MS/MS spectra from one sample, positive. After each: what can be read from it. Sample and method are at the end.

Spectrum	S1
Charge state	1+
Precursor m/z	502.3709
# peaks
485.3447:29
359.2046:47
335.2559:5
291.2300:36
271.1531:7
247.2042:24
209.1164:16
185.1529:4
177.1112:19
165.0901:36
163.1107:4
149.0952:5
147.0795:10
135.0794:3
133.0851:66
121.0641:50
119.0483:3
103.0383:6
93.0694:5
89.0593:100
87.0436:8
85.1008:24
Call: [M+NH4]+ of C27H48O7; a weak lead is CCCCCCCCCc1ccc(OCCOCCOCCOCCOCCOCCO)cc1 or something close to it. Observed at 362 s.
Peaks: 485.3447: C27H49O7+; 359.2046: C18H31O7+; 271.1531: C14H23O5+; 247.2042: C17H27O+; 209.1164: C12H17O3+; 165.0901: C10H13O2+; 149.0952: C10H13O+; 147.0795: C10H11O+; 121.0641: C8H9O+; 103.0383: C4H7O3+; 93.0694: C7H9+; 87.0436: C4H7O2+; 85.1008: C6H13+
Possible structures for C27H48O7 [M+NH4]+ (probability): CCCCCCC(C)(C)c1ccc(OCCOCCOCCOCCOCCOCCO)cc1 (21%); CCCCCCCCCc1ccc(OCCOCCOCCOCCOCCOCCO)cc1 (14%); something else (65%)

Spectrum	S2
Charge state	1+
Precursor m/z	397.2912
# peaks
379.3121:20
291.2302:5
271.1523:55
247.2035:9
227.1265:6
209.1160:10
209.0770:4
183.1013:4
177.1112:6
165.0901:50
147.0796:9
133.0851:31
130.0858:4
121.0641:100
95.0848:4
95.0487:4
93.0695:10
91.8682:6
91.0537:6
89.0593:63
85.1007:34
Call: [M+H]+ of C23H40O5; a weak lead is nonoxynol 4, CCCCCCCCCc1ccc(OCCOCCOCCOCCO)cc1 or something close to it. Observed at 363 s.
Peaks: 291.2302: C19H31O2+; 271.1523: C14H23O5+; 247.2035: C17H27O+; 227.1265: C12H19O4+; 209.1160: C12H17O3+; 165.0901: C10H13O2+; 147.0796: C10H11O+; 121.0641: C8H9O+; 95.0848: C7H11+; 95.0487: C6H7O+; 93.0695: C7H9+; 91.0537: C7H7+; 85.1007: C6H13+
Possible structures for C23H40O5 [M+H]+ (probability): CCCCCCC(C)(C)c1ccc(OCCOCCOCCOCCO)cc1 (25%); nonoxynol 4, CCCCCCCCCc1ccc(OCCOCCOCCOCCO)cc1 (19%); something else (56%)

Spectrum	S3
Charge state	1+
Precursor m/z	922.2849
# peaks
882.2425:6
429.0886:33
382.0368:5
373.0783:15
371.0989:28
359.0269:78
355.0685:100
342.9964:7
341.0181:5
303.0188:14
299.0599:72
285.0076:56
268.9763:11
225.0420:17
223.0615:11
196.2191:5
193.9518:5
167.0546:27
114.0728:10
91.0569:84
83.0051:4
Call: Likely siloxane background ion. Observed at 366 s.

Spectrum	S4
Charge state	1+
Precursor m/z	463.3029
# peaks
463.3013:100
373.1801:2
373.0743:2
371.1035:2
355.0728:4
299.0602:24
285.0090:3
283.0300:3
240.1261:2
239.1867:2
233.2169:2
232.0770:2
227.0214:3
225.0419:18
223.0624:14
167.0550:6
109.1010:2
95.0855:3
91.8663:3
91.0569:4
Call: Likely siloxane background ion. Observed at 366 s.

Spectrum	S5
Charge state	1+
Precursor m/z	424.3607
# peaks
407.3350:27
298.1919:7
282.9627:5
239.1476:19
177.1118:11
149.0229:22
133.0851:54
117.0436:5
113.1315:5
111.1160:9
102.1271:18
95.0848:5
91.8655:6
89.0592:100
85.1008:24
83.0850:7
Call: [M+NH4]+ of C22H46O6; probably Laureth-5, CCCCCCCCCCCCOCCOCCOCCOCCOCCO or a near isomer. Observed at 370 s.
Peaks: 407.3350: C22H47O6+; 239.1476: C10H23O6+; 113.1315: C8H17+; 111.1160: C8H15+; 95.0848: C7H11+; 85.1008: C6H13+; 83.0850: C6H11+
Possible structures for C22H46O6 [M+NH4]+ (probability): Laureth-5, CCCCCCCCCCCCOCCOCCOCCOCCOCCO (79%); something else (21%)

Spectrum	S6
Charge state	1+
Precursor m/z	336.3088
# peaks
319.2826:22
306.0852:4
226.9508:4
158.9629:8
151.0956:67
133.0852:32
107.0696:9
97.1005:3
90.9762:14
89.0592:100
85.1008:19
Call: [M+NH4]+ of C18H38O4; probably Triethylene Glycol Monododecyl Ether, CCCCCCCCCCCCOCCOCCOCCO or a near isomer. Observed at 371 s.
Peaks: 319.2826: C18H39O4+; 151.0956: C6H15O4+; 107.0696: C4H11O3+; 85.1008: C6H13+
Possible structures for C18H38O4 [M+NH4]+ (probability): Triethylene Glycol Monododecyl Ether, CCCCCCCCCCCCOCCOCCOCCO (71%); 2-[2-[2-(10-methylundecoxy)ethoxy]ethoxy]ethanol, CC(C)CCCCCCCCCOCCOCCOCCO (6%); 2-[2-[2-(3-methylundecoxy)ethoxy]ethoxy]ethanol, CCCCCCCCC(C)CCOCCOCCOCCO (5%); 2-[2-[2-(9-methylundecoxy)ethoxy]ethoxy]ethanol, CCC(C)CCCCCCCCOCCOCCOCCO (4%); 2-[2-[2-(5-methylundecoxy)ethoxy]ethoxy]ethanol, CCCCCCC(C)CCCCOCCOCCOCCO (3%); something else (11%)

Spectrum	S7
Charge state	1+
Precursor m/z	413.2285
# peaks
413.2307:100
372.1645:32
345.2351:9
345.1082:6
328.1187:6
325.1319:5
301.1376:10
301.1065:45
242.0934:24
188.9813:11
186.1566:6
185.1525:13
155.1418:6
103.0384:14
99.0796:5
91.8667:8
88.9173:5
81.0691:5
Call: Unknown. Observed at 371 s.

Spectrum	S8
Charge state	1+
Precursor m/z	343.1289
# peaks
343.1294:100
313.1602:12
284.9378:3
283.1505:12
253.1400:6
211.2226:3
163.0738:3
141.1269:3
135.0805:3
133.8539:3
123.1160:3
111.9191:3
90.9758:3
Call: No confident match or formula. Observed at 390 s.

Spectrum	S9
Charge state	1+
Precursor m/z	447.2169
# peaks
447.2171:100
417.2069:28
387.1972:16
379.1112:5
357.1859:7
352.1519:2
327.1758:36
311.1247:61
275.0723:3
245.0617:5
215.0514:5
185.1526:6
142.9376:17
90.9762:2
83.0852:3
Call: Likely formula C19H36O10 ([M+Na]+, ion C19H36NaO10+). Another ion of the same compound would help confirm this. Observed at 407 s.
Peaks: 447.2171: C19H36NaO10+ precursor; 417.2069: C18H34NaO9+; 387.1972: C17H32NaO8+; 357.1859: C16H30NaO7+; 327.1758: C15H28NaO6+; 275.0723: C9H16NaO8+; 245.0617: C8H14NaO7+; 215.0514: C7H12NaO6+; 185.1526: C11H21O2+; 83.0852: C6H11+

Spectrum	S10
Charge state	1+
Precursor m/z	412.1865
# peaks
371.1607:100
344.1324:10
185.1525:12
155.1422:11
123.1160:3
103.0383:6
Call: Candidate ion formulas, none certain: C27H26NO3+ (score 0.10, explains 87%). Observed at 415 s.

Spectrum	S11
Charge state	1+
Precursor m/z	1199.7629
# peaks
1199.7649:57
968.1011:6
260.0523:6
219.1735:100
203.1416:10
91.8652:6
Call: [M+Na]+ of C73H108O12, probably Antioxidant 1010, CC(C)(C)c1cc(CCC(=O)OCC(COC(=O)CCc2cc(C(C)(C)C)c(O)c(C(C)(C)C)c2)(COC(=O)CCc2cc(C(C)(C)C)c(O)c(C(C)(C)C)c2)COC(=O)CCc2cc(C(C)(C)C)c(O)c(C(C)(C)C)c2)cc(C(C)(C)C)c1O. Observed at 416 s.
Peaks: 1199.7649: C73H108NaO12+ precursor; 219.1735: C15H23O+ (*Cc1cc(C(C)(C)C)c(O)c(C(C)(C)C)c1); 203.1416: C14H19O+
Possible structures for C73H108O12 [M+Na]+ (probability): Antioxidant 1010, CC(C)(C)c1cc(CCC(=O)OCC(COC(=O)CCc2cc(C(C)(C)C)c(O)c(C(C)(C)C)c2)(COC(=O)CCc2cc(C(C)(C)C)c(O)c(C(C)(C)C)c2)COC(=O)CCc2cc(C(C)(C)C)c(O)c(C(C)(C)C)c2)cc(C(C)(C)C)c1O (71%); something else (29%)

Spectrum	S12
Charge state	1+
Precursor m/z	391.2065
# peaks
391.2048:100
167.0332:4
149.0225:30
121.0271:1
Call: Ion formula probably C20H32NaO6+. Observed at 421 s.
Peaks: 391.2048: C20H32NaO6+ precursor; 167.0332: C8H7O4+; 149.0225: C8H5O3+

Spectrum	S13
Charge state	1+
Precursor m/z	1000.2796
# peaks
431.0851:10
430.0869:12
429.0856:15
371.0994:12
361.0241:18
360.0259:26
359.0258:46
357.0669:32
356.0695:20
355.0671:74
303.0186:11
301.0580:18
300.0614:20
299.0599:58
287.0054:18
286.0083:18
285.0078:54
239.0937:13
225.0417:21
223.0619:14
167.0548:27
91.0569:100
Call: Likely siloxane background ion. Observed at 424 s.

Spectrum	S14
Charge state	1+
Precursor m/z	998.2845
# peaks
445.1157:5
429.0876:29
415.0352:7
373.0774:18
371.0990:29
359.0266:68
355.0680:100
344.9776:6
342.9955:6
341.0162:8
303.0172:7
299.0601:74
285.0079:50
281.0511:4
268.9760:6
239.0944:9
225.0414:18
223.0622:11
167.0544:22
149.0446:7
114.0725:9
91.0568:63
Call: Likely siloxane background ion. Observed at 424 s.

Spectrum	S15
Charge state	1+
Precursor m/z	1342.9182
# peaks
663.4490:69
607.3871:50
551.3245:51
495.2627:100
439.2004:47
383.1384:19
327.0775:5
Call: Ion formula C84H130NO8P2+; adduct and structure open. Another ion of the same compound would help confirm this. Some main peaks are unassigned, so the spectrum may be mixed. Observed at 433 s.

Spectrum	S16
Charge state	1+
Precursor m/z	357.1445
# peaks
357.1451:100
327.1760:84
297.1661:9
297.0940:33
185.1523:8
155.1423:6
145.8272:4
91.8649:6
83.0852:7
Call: Unassigned. Observed at 439 s.

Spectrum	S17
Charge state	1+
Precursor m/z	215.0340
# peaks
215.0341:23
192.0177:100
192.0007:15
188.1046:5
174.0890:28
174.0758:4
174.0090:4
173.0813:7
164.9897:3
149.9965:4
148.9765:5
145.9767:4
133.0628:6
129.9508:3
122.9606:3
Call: Probably not a sample metabolite as such: iron adduct ion, FeC6H13N3O2+. Observed at 443 s.

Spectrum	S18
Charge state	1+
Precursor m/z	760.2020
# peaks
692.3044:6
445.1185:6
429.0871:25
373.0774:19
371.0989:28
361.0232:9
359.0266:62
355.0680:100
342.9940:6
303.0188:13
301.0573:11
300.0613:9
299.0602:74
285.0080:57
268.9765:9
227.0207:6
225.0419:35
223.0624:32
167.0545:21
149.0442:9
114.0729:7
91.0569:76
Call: Likely siloxane background ion. Observed at 444 s.

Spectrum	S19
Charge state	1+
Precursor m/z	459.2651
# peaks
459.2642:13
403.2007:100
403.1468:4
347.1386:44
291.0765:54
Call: Ion formula probably C27H40O4P+. Observed at 448 s.
Peaks: 459.2642: C27H40O4P+ precursor; 403.2007: C23H32O4P+; 347.1386: C19H24O4P+; 291.0765: C15H16O4P+

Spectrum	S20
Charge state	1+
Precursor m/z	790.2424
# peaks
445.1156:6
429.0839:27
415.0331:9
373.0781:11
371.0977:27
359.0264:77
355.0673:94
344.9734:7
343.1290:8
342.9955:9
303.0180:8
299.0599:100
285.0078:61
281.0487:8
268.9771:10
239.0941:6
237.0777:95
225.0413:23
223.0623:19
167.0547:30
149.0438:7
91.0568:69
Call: Likely siloxane background ion. Observed at 452 s.

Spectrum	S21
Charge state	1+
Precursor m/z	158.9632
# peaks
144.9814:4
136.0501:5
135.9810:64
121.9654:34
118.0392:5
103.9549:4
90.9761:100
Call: Likely inorganic or metal-containing ion. Observed at 473 s.

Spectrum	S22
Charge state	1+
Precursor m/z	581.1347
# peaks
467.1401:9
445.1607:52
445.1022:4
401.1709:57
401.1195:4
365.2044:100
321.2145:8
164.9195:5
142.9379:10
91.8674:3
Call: Candidate ion formulas, none certain: C24H34KN2O8S2+ (score 0.16, explains 78%). Observed at 473 s.

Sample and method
Acquired on: Q Exactive
This injection: run type: blank
Project: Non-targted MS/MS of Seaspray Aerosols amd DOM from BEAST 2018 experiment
